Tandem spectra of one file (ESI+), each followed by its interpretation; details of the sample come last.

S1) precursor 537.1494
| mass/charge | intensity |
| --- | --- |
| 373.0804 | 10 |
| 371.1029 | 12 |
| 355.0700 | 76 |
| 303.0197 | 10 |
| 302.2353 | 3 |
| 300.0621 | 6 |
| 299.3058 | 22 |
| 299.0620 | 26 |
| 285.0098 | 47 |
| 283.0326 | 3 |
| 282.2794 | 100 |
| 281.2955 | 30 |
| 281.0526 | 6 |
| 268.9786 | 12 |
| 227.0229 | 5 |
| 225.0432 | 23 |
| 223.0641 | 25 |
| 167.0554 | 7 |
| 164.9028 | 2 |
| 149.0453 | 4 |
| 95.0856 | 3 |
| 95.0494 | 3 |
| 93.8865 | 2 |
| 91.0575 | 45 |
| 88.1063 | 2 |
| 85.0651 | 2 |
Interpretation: Likely siloxane background ion. Observed at 11.3 min.

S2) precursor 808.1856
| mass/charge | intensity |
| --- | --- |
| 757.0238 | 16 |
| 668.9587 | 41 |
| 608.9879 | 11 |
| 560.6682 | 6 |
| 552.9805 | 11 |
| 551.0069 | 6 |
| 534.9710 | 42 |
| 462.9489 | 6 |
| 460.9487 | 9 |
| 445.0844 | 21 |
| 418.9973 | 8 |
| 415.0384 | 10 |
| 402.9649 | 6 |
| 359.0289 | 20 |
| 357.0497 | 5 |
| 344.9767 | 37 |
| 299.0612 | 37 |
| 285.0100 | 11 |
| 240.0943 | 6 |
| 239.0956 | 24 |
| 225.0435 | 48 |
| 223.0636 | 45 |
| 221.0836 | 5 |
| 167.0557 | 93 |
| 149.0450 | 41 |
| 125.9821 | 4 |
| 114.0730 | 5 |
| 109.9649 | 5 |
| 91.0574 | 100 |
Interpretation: Likely siloxane background ion. Observed at 11.5 min.

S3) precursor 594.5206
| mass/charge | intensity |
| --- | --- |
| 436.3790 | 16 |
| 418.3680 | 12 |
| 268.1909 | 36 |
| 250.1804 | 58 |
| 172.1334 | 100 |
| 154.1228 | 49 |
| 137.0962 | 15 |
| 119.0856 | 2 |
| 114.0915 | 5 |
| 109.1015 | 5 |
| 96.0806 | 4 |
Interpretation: Small ions: 172.1334 C9H18NO2+, 154.1228 C9H16NO+, 137.0962 C9H13O+, 114.0915 C6H12NO+, 109.1015 C8H13+. Ranked ion formulas (unconfirmed): C35H68N3O4+ 0.38. Observed at 11.5 min.

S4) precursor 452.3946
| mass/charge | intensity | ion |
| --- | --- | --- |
| 435.3679 | 21 | C24H51O6+ (loss of NH3) |
| 285.2781 | 2 |  |
| 239.1491 | 51 | C10H23O6+ |
| 238.1807 | 4 |  |
| 221.1546 | 2 |  |
| 195.1229 | 5 | C8H19O5+ |
| 177.1124 | 12 |  |
| 153.0915 | 2 |  |
| 152.1157 | 2 |  |
| 151.1116 | 3 |  |
| 151.0968 | 7 | C6H15O4+ |
| 133.0860 | 68 |  |
| 112.0757 | 3 |  |
| 109.0924 | 2 |  |
| 108.0890 | 11 |  |
| 107.0856 | 16 | C8H11+ |
| 97.1014 | 5 | C7H13+ |
| 89.0598 | 100 |  |
| 87.0442 | 3 |  |
| 85.1013 | 11 | C6H13+ |
| 83.0857 | 3 |  |
Interpretation: [M+NH4]+ of C24H50O6; a weak lead is CCCCCCCCCCCCCCOCCOCCOCCOCCOCCO or something close to it. Likely class: Organooxygen compounds. Observed at 11.4 min.
Candidates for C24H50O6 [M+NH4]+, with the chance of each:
CCCCCCCCCCCCCCOCCOCCOCCOCCOCCO, p=0.22
other, p=0.78

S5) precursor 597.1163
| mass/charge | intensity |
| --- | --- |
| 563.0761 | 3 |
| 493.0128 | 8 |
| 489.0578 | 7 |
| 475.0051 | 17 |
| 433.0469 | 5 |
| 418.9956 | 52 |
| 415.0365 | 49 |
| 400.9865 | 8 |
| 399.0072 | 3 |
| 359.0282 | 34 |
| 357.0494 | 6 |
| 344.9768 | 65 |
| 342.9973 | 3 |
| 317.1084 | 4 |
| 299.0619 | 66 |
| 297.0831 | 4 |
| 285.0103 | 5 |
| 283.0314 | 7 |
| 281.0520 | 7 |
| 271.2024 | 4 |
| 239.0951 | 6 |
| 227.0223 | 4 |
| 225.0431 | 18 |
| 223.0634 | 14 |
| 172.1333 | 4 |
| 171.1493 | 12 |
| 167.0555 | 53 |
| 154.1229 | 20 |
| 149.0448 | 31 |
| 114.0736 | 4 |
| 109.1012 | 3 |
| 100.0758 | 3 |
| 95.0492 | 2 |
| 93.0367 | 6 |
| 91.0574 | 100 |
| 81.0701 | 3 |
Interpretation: Likely siloxane background ion. Observed at 11.4 min.

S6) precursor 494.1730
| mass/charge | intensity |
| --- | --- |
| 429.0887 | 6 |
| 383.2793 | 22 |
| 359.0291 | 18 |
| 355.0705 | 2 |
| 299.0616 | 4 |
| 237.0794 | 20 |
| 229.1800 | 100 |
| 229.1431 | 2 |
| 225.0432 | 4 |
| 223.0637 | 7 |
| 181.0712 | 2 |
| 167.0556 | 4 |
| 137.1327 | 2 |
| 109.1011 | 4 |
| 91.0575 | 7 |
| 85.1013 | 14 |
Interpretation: Likely siloxane background ion. A better scan would help confirm this. Observed at 11.5 min.

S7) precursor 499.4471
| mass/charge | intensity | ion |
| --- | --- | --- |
| 422.3642 | 12 | C26H48NO3+ (loss of C3H11NO) |
| 404.3543 | 4 |  |
| 317.0908 | 3 |  |
| 282.2787 | 3 |  |
| 221.1551 | 2 |  |
| 216.1428 | 2 |  |
| 186.1494 | 4 | C10H20NO2+ |
| 158.1177 | 100 | C8H16NO2+ |
| 141.0914 | 2 |  |
| 140.1071 | 58 | C8H14NO+ |
| 133.1013 | 2 |  |
| 123.0808 | 4 |  |
| 122.0970 | 3 |  |
| 97.1016 | 6 | C7H13+ |
| 95.0856 | 14 | C7H11+ |
| 81.0704 | 2 |  |
Interpretation: Probably CAR 22:1, C29H55NO4, as [M+NH4]+. Observed at 11.4 min.

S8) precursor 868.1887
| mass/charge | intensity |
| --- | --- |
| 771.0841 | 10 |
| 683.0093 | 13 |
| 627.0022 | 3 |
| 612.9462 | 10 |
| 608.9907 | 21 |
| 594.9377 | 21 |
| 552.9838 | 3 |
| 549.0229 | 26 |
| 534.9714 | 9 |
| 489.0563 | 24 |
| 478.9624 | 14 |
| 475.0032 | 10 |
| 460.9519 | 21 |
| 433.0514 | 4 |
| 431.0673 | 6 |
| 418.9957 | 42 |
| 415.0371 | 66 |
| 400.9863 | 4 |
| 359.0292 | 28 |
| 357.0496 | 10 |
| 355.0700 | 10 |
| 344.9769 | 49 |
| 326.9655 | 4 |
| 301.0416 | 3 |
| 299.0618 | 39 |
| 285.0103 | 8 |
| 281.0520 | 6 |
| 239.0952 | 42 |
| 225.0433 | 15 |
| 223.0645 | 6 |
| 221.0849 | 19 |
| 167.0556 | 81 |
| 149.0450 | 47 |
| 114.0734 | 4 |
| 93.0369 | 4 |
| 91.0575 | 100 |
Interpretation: Likely siloxane background ion. Observed at 11.3 min.

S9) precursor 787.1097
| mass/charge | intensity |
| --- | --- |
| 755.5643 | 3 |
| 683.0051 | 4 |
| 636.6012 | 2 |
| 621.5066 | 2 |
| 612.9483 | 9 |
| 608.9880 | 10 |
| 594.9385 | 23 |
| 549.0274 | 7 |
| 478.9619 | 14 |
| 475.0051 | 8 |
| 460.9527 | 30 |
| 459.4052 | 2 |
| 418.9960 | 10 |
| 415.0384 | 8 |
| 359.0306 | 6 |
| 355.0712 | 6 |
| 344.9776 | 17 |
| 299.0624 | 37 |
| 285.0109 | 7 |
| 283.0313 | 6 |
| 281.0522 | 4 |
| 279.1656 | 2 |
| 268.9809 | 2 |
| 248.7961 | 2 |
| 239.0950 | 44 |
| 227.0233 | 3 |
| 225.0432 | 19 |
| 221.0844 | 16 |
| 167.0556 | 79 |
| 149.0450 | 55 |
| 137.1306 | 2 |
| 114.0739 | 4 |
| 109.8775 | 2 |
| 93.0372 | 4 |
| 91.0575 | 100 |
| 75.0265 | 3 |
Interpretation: Likely siloxane background ion. Observed at 11.3 min.

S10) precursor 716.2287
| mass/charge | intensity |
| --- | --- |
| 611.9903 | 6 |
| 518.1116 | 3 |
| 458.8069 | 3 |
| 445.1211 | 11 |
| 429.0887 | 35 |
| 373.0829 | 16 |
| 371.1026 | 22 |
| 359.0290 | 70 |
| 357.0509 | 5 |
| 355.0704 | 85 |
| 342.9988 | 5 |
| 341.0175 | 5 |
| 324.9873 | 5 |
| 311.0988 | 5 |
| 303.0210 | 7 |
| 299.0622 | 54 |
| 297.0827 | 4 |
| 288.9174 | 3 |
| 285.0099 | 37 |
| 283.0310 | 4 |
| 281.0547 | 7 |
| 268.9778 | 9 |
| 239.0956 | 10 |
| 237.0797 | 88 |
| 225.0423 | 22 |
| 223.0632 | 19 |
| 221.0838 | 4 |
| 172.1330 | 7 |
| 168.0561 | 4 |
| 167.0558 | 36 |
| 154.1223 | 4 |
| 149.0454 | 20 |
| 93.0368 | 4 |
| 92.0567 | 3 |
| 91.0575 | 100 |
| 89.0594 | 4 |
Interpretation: Likely siloxane background ion. Observed at 11.5 min.

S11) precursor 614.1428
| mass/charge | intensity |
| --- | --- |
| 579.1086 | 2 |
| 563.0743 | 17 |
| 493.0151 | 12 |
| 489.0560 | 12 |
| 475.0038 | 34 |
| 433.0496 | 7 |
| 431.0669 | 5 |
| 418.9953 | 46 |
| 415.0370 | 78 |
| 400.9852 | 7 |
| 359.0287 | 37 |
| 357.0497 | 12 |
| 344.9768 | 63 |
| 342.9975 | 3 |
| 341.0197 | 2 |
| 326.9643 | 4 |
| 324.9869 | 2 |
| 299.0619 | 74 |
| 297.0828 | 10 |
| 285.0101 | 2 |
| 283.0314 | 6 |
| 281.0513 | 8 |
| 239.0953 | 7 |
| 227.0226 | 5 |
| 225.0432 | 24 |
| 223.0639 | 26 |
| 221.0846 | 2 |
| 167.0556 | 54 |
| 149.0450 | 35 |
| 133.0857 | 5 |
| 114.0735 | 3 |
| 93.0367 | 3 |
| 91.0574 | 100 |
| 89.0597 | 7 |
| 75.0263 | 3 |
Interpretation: Likely siloxane background ion. Observed at 11.4 min.

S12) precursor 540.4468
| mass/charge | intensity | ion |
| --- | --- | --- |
| 327.2016 | 40 | C14H31O8+ |
| 283.1754 | 4 |  |
| 239.1491 | 4 | C10H23O6+ |
| 221.1386 | 3 |  |
| 177.1123 | 17 |  |
| 154.1231 | 2 |  |
| 133.0860 | 77 |  |
| 89.0598 | 100 |  |
| 87.0442 | 3 |  |
Interpretation: [M+NH4]+ of C28H58O8; a weak lead is CCCCCCCCCCCCCCOCCOCCOCCOCCOCCOCCOCCO or something close to it. Observed at 11.3 min.
Candidates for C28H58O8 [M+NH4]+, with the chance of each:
CCCCCCCCCCCCCCOCCOCCOCCOCCOCCOCCOCCO, p=0.61
other, p=0.39

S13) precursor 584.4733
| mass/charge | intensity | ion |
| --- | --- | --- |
| 371.2278 | 28 | C16H35O9+ |
| 327.2027 | 3 |  |
| 283.1753 | 5 | C12H27O7+ |
| 221.1386 | 3 |  |
| 177.1122 | 19 | C8H17O4+ |
| 133.0860 | 68 | C6H13O3+ |
| 89.0598 | 100 | C4H9O2+ |
| 87.0442 | 4 |  |
Interpretation: [M+NH4]+ of C30H62O9; a weak lead is CCCCCCCCCCCCCCOCCOCCOCCOCCOCCOCCOCCOCCO or something close to it. Observed at 11.3 min.
Candidates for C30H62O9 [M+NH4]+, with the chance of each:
CCCCCCCCCCCCCCOCCOCCOCCOCCOCCOCCOCCOCCO, p=0.60
other, p=0.40

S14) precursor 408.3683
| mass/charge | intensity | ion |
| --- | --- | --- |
| 408.3663 | 2 | C22H50NO5+ (precursor) |
| 195.1229 | 100 | C8H19O5+ |
| 177.1122 | 8 |  |
| 151.0967 | 9 | C6H15O4+ |
| 144.1020 | 4 |  |
| 133.0860 | 47 |  |
| 126.0914 | 6 |  |
| 107.0704 | 8 | C4H11O3+ |
| 89.0598 | 89 |  |
| 85.1012 | 2 |  |
Interpretation: [M+NH4]+ of C22H46O5; a weak lead is 2-[2-[2-(2-tetradecoxyethoxy)ethoxy]ethoxy]ethanol, CCCCCCCCCCCCCCOCCOCCOCCOCCO or something close to it. Observed at 11.4 min.
Candidates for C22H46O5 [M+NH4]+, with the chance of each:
2-[2-[2-(2-tetradecoxyethoxy)ethoxy]ethoxy]ethanol, CCCCCCCCCCCCCCOCCOCCOCCOCCO, p=0.64
other, p=0.36

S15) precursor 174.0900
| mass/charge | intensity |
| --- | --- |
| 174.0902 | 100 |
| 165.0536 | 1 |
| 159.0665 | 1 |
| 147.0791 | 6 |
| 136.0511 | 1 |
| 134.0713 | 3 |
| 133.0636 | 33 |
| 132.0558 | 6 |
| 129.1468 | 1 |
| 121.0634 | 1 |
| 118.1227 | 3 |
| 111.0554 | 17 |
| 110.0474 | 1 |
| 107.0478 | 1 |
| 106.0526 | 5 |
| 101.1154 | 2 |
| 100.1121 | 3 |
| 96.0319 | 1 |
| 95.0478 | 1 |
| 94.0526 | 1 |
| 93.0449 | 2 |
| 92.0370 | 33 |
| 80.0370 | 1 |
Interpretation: Losses from the precursor: HCN to 147.0791. Small ions: 134.0713 C7H8N3+, 132.0558 C7H6N3+, 100.1121 C6H14N+. Observed at 11.4 min.

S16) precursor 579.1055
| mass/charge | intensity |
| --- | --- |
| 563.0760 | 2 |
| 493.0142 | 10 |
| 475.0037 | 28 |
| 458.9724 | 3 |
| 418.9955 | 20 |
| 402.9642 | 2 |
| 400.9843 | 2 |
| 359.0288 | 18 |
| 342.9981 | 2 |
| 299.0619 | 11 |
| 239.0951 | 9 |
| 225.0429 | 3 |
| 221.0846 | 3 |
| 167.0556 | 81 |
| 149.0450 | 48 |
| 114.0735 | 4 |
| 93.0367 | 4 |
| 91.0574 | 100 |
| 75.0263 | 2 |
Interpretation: Likely siloxane background ion. Observed at 11.4 min.

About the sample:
Source given for the study: environmental samples
Acquired on: Q Exactive
Study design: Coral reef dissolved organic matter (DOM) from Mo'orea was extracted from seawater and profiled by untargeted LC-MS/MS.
Run details: material: seawater DOM (PPL extract); method: Q Exactive LC-MS/MS, PPL extract; setting: coral reef, Mo'orea
Study: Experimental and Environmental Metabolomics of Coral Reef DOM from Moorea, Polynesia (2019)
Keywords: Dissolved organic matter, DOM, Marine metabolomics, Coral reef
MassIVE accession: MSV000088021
